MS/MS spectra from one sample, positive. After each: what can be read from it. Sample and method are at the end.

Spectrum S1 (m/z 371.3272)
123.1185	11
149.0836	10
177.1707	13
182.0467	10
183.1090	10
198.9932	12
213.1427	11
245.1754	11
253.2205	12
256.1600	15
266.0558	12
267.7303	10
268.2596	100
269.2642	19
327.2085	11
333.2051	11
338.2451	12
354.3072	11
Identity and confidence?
Best ion formula, uncertain: C21H43N2O3+. This scan alone may not settle the call. Much of the strong signal is not assigned to this ion. tR 5.6 min.

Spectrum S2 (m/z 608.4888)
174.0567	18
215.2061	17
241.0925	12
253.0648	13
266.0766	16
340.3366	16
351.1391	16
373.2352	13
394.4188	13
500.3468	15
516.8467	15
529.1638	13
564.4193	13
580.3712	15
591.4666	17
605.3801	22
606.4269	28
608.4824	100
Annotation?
Best ion formula, uncertain: C34H67NNaO6+. Another ion of the same compound would help confirm this. tR 8.2 min.

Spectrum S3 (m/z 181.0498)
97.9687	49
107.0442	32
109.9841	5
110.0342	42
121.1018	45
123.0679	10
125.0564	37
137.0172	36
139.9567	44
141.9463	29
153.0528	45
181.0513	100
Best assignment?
Best ion formula, uncertain: C9H9O4+. The call may need more than this one scan. Much of the strong signal is not assigned to this ion. tR 3.4 min.

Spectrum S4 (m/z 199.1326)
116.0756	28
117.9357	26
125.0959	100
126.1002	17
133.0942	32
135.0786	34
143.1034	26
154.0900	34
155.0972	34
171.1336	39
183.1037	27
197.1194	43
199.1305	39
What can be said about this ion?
Best ion formula, uncertain: C11H19O3+. Another ion of the same compound would help confirm this. Much of the strong signal is not assigned to this ion. tR 4.7 min.

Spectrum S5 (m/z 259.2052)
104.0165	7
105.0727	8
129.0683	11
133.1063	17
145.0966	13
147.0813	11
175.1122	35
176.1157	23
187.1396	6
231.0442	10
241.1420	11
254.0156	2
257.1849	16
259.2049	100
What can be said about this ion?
Tentatively Tonalide, CC(=O)c1cc2c(cc1C)C(C)(C)C(C)CC2(C)C or a related isomer (C18H26O, [M+H]+). tR 7.3 min.

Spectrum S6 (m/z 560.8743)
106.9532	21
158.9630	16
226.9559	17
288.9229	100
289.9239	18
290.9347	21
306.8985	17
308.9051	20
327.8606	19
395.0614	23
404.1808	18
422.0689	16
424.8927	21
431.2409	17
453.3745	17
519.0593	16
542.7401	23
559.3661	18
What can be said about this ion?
Likely inorganic or metal-containing ion. Confidence 0.65. tR 10.0 min.

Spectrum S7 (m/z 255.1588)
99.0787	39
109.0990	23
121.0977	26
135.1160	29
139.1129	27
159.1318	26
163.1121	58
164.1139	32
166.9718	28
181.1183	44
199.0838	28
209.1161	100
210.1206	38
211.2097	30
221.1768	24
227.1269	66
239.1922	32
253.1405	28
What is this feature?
Best ion formula, uncertain: C14H23O4+. Much of the strong signal is not assigned to this ion. tR 5.4 min.

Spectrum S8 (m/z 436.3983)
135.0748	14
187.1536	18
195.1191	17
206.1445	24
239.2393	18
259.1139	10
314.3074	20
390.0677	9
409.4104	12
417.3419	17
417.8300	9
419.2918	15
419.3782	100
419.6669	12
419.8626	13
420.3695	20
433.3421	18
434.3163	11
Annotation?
Best ion formula, uncertain: C24H54NO5+. This scan alone may not settle the call. tR 8.4 min.

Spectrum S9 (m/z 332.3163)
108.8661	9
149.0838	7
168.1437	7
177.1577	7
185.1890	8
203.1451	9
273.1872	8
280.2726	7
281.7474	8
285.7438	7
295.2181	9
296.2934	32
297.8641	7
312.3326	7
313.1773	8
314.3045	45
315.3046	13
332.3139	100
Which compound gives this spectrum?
Best ion formula, uncertain: C19H42NO3+. tR 5.8 min.

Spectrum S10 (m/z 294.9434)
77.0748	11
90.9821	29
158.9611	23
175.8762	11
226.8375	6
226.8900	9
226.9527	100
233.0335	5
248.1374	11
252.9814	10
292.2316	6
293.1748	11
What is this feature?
Likely inorganic or metal-containing ion. Confidence 0.65. tR 9.2 min.

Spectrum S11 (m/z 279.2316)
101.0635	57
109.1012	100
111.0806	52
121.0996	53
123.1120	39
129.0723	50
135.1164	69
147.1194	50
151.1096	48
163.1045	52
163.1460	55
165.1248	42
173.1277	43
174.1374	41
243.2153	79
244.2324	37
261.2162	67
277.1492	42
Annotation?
Composition C18H31O2+; not identified further. Much of the strong signal is not assigned to this ion. tR 7.4 min.

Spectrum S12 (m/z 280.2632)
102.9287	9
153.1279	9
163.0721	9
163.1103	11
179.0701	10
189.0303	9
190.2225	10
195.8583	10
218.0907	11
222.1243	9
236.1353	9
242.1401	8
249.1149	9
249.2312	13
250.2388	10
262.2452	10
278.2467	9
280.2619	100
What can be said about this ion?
Composition C18H34NO+; not identified further. Another ion of the same compound would help confirm this. tR 5.2 min.

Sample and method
Organism or sample type: Homo sapiens
Acquired on: maXis
Run details: extract: ethanol-water (1:1); material: skin swab; method: electrospray ionization (positive), C18 reverse phase, maXis Impact; clinical group: healthy
Title: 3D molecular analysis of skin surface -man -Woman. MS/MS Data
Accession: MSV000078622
